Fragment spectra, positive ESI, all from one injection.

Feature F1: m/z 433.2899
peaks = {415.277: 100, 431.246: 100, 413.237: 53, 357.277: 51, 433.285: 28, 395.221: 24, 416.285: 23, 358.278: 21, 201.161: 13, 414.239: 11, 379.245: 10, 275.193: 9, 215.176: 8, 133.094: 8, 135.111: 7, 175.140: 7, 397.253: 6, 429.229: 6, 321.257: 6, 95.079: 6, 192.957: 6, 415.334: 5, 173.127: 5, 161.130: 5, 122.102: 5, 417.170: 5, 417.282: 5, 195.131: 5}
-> Mass differences fit H2O to 415.277. Fragments with one fitting formula: 161.130 C12H17+, 135.111 C5H15N2O2+. Retention 378 s.

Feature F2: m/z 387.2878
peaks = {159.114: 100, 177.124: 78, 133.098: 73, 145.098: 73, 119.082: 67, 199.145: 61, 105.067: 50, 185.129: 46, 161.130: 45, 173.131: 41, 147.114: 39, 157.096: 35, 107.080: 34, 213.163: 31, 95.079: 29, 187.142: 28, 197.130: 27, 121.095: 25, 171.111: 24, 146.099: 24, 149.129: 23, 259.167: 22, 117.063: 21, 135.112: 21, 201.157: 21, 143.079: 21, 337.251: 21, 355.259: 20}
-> Mass differences fit CH4O to 355.259. Ion formula probably C25H39O3+. Another ion of the same compound would help confirm this. Much of the strong signal is not assigned to this ion. Retention 344 s.

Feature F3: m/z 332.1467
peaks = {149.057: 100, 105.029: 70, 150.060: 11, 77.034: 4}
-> Ion formula probably C18H22NO5+. Another ion of the same compound would help confirm this. Much of the strong signal is not assigned to this ion. Retention 412 s.

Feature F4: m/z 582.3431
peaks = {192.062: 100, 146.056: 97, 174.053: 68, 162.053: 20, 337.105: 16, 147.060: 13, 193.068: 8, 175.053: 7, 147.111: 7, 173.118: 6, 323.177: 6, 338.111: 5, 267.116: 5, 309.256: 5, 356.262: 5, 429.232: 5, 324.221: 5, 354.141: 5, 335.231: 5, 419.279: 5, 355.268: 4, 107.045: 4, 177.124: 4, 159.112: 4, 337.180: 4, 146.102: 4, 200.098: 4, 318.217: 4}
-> Ion formula probably C34H48NO7+. Retention 359 s.

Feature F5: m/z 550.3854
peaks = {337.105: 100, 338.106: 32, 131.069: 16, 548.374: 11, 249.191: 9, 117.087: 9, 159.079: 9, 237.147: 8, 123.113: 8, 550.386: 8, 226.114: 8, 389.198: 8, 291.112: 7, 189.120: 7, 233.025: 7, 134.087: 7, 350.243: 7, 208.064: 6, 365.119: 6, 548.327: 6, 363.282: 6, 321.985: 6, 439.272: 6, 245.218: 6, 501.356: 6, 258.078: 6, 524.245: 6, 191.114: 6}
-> Fragment formulas: 237.147 C14H21O3+, 159.079 C11H11O+, 131.069 C6H11O3+. Ion formula probably C28H57NO7P+. Much of the strong signal is not assigned to this ion. Retention 389 s.

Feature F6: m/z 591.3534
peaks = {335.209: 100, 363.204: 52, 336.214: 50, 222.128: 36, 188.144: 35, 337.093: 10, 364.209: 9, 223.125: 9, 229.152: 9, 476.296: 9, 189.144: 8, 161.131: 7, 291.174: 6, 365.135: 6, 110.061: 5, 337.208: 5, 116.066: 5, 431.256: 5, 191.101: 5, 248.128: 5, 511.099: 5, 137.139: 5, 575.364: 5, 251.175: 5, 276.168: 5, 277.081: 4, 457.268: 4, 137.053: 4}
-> Ion formula probably C34H47N4O5+. Retention 387 s.

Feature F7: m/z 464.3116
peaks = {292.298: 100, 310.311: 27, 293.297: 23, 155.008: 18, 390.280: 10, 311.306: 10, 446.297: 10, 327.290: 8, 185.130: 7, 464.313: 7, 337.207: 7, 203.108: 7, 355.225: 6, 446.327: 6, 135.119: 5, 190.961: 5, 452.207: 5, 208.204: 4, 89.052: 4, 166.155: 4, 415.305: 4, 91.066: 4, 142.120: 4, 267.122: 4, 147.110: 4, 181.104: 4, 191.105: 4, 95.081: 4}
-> Mass differences fit H2O to 446.297. Probably LPE O-18:2, C23H46NO6P, as [M+H]+. Retention 418 s.

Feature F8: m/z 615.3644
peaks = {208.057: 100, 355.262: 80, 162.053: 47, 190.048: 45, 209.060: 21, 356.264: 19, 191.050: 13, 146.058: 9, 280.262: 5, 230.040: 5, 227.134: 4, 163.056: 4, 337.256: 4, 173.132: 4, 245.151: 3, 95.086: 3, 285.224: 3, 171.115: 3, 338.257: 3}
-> Ion formula probably C34H51N2O8+. Class: Steroids and steroid derivatives. Retention 366 s.

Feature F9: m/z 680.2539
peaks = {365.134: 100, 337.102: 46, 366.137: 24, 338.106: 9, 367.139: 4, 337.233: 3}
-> Formula candidates: C32H42NO15+, score 0.29. Retention 350 s.

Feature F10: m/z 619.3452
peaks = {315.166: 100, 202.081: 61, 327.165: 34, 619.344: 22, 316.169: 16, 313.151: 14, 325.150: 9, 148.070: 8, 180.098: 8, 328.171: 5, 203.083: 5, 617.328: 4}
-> Likely Stercobilinogen, CCC1C(=O)NC(Cc2[nH]c(Cc3[nH]c(CC4NC(=O)C(C)C4CC)c(C)c3CCC(=O)O)c(CCC(=O)O)c2C)C1C (C33H48N4O6, [M+Na]+). Retention 341 s.
Ranked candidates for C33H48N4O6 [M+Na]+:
  Stercobilinogen, CCC1C(=O)NC(Cc2[nH]c(Cc3[nH]c(CC4NC(=O)C(C)C4CC)c(C)c3CCC(=O)O)c(CCC(=O)O)c2C)C1C (0.75)
  none of these (0.25)

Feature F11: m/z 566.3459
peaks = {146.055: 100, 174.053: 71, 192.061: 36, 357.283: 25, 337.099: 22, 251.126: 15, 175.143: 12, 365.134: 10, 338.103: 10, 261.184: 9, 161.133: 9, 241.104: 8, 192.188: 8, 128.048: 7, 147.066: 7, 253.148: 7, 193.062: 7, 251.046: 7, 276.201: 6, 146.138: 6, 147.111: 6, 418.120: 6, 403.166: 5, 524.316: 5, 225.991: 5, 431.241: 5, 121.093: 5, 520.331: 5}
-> Ion formula probably C34H48NO6+. Retention 429 s.

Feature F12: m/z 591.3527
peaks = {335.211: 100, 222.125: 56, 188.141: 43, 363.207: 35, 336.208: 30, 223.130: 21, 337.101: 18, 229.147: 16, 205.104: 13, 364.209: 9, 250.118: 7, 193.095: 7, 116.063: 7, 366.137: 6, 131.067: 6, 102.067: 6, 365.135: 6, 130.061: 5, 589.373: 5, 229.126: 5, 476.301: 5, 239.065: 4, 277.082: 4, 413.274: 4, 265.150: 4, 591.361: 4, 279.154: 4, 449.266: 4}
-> Ion formula probably C34H47N4O5+. Retention 388 s.

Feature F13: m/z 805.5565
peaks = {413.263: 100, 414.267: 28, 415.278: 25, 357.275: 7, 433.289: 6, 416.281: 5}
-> Ion C48H78NaO8+, likely [M+Na]+ of C48H78O8; structure open. Another ion of the same compound would help confirm this. Retention 379 s.

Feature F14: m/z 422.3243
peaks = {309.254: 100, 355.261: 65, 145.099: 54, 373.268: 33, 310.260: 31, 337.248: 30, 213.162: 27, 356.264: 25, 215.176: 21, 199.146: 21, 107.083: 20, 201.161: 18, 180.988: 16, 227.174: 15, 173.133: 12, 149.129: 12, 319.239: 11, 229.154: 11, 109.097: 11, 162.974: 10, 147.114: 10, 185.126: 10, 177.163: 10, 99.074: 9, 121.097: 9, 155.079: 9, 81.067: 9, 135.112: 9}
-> Assigned ions: 373.268 C24H37O3+, 355.261 C24H35O2+, 337.248 C24H33O+, 309.254 C23H33+, 213.162 C16H21+, 145.099 C11H13+. Likely methyl (3alpha)-3-hydroxy-12-oxocholan-24-oate, COC(=O)CCC(C)C1CCC2C3CCC4CC(O)CCC4(C)C3CC(=O)C12C or a close isomer (C25H40O4, [M+NH4]+). Class: Steroids and steroid derivatives. Retention 414 s.
Ranked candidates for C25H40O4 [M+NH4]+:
  methyl (3alpha)-3-hydroxy-12-oxocholan-24-oate, COC(=O)CCC(C)C1CCC2C3CCC4CC(O)CCC4(C)C3CC(=O)C12C (0.34)
  COC1CCC2(C)C(CCC3C2CC(=O)C2(C)C(C(C)CCC(=O)O)CCC32)C1 (0.09)
  COC(=O)CCC(C)C1CCC2C3CCC4CCCCC4(C)C3C(O)C(=O)C12C (0.03)
  none of these (0.54)

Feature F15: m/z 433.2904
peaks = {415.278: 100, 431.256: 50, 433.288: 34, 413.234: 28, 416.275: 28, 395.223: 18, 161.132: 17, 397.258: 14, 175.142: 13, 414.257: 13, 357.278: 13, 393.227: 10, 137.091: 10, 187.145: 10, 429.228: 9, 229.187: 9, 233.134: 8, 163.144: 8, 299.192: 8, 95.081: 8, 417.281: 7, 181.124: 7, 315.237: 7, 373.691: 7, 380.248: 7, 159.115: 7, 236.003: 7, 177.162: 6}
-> Mass differences fit H2O to 415.278. Fragments with one fitting formula: 159.115 C12H15+. Retention 381 s.

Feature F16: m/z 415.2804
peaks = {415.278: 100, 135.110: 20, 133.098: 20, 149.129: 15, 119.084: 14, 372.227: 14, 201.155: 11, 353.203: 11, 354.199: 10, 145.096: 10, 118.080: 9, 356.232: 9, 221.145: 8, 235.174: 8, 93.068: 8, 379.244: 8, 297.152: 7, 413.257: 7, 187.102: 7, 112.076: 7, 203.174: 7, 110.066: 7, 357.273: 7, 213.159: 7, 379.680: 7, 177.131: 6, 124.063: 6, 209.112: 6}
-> Ion formula probably C24H40NaO4+. Retention 352 s.

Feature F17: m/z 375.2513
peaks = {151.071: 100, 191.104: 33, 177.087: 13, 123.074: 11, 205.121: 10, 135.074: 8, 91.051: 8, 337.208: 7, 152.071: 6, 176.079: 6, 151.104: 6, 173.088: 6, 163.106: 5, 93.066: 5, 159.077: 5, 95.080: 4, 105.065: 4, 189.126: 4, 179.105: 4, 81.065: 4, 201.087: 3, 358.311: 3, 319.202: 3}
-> Peaks explained: 205.121 C13H17O2+, 191.104 C12H15O2+, 189.126 C13H17O+, 179.105 C11H15O2+. Ion formula probably C23H35O4+. Much of the strong signal is not assigned to this ion. Retention 425 s.

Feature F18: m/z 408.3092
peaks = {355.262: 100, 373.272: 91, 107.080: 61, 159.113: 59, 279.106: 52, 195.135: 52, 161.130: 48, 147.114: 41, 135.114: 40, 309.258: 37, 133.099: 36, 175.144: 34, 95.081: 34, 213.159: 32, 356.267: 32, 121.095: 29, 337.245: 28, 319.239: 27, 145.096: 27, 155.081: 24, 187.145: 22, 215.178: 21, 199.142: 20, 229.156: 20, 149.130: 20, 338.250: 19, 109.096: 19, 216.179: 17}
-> Main product ions: 373.272 C24H37O3+, 195.135 C12H19O2+. Ion C24H42NO4+, likely [M+NH4]+ of C24H38O4; structure open. Much of the strong signal is not assigned to this ion. Retention 347 s.

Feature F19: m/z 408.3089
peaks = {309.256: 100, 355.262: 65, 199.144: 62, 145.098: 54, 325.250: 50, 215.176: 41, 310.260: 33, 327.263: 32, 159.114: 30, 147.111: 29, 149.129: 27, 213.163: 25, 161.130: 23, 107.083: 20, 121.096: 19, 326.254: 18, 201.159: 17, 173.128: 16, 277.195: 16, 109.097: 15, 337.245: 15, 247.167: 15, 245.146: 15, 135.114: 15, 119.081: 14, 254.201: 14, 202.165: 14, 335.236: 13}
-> The ion is C24H42NO4+. A better scan would help confirm this. Much of the strong signal is not assigned to this ion. Retention 360 s.

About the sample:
Source: Mus musculus
MS platform: maXis
Preparation in this study: Feces extracted overnight in 70:30 methanol-water, homogenized; C18 HPLC or UPLC with water-acetonitrile 0.1% formic acid gradient; Bruker maXis qTOF, positive-ion data-dependent MS/MS.
This injection: material: feces; strain: C57BL/6NHsd
Project: Letrozole Treated Mice Fecal Metabolome
